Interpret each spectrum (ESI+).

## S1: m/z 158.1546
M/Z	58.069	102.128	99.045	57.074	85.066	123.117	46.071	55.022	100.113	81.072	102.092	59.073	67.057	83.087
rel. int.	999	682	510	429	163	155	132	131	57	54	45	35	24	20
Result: Small ions: 102.128 C6H16N+, 100.113 C6H14N+. No formula scored well. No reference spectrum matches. It comes off at 14.2 min.

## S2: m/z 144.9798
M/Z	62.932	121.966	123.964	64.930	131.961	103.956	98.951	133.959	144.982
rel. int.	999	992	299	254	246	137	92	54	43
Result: Reads as inorganic or metal-containing ion. It comes off at 14.2 min.

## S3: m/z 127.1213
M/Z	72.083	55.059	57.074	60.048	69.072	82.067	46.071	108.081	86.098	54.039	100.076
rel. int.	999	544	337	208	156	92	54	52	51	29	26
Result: Ion formula probably C7H15N2+. A better scan would help confirm this. Some main peaks are unassigned, so the spectrum may be mixed. It comes off at 14.2 min.

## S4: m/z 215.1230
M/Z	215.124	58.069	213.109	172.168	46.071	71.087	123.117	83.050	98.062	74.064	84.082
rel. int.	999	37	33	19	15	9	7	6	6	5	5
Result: Small ions: 84.082 C5H10N+, 83.050 C5H7O+. No formula scored well. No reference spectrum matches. It comes off at 14.3 min.

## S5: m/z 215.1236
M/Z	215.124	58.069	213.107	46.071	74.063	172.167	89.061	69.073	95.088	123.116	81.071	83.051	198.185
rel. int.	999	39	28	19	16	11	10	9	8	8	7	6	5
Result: Small ions: 81.071 C6H9+. No formula scored well. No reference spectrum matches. It comes off at 14.4 min.

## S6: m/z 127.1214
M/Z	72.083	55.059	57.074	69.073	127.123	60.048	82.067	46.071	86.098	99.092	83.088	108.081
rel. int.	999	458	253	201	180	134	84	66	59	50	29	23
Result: Ion formula probably C7H15N2+. A better scan would help confirm this. Some main peaks are unassigned, so the spectrum may be mixed. It comes off at 14.5 min.

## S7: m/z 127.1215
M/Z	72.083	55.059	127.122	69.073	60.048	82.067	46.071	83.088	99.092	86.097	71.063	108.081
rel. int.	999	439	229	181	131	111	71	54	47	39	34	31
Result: Ion formula probably C7H15N2+. A better scan would help confirm this. Some main peaks are unassigned, so the spectrum may be mixed. It comes off at 14.5 min.

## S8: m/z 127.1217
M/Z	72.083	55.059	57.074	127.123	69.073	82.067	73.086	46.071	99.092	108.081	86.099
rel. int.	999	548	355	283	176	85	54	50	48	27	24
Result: Ion formula probably C7H15N2+. A better scan would help confirm this. Some main peaks are unassigned, so the spectrum may be mixed. It comes off at 14.6 min.

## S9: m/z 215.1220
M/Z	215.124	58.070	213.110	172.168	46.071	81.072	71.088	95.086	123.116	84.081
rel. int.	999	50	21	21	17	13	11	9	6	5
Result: Small ions: 95.086 C7H11+, 84.081 C5H10N+. No formula scored well. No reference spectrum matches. It comes off at 14.6 min.

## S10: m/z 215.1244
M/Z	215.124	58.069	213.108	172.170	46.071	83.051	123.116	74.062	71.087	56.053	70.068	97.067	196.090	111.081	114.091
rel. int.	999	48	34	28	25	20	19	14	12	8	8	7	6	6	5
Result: Small ions: 71.087 C5H11+. No formula scored well. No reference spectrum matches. It comes off at 14.6 min.

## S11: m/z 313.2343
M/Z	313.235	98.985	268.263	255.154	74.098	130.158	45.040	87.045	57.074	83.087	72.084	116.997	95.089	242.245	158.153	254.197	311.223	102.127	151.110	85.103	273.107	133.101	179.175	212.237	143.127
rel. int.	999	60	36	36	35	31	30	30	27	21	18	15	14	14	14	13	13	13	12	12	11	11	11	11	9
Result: Ion formula probably C18H33O4+. This spectrum alone may not be enough to confirm it. It comes off at 14.7 min.

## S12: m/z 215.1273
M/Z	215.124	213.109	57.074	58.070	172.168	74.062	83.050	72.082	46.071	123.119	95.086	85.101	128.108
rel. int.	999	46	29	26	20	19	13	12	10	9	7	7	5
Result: Small ions: 95.086 C7H11+, 85.101 C6H13+, 83.050 C5H7O+. No formula scored well. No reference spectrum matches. It comes off at 14.9 min.

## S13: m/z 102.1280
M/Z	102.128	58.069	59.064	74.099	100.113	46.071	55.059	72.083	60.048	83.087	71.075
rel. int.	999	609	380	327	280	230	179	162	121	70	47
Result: Ion formula probably C6H16N+. Some main peaks are unassigned, so the spectrum may be mixed. It comes off at 15.0 min.

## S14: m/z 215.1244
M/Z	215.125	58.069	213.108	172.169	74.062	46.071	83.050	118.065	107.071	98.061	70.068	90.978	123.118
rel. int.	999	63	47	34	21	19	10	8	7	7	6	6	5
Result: Small ions: 107.071 C4H11O3+. No formula scored well. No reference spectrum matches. It comes off at 15.1 min.

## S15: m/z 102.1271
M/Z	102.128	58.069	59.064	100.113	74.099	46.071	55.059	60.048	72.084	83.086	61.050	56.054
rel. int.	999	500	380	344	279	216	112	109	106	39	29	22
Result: Ion formula C6H16N+; adduct and structure open. A better scan would help confirm this. Some main peaks are unassigned, so the spectrum may be mixed. It comes off at 15.2 min.

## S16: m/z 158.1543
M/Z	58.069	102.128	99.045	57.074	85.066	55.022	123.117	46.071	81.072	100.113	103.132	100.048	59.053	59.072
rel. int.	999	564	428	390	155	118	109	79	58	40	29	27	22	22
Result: Ion formula probably C9H20NO+. A better scan would help confirm this. Some main peaks are unassigned, so the spectrum may be mixed. It comes off at 15.2 min.

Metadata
Sample origin: Taonia atomaria
Instrument: LCMS-qTOF
Study design: Surface metabolites of the brown alga Taonia atomaria were extracted by a brief methanol dip as part of the EMBRC-France EMPREINTES project.
Preparation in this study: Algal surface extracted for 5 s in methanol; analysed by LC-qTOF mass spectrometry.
This injection: material: algal surface extract; extract: methanol, 5 s surface dip
Data set: Taonia atomaria EMPREINTES project
Tags: Seaweed Surface Metabolomics
Accession: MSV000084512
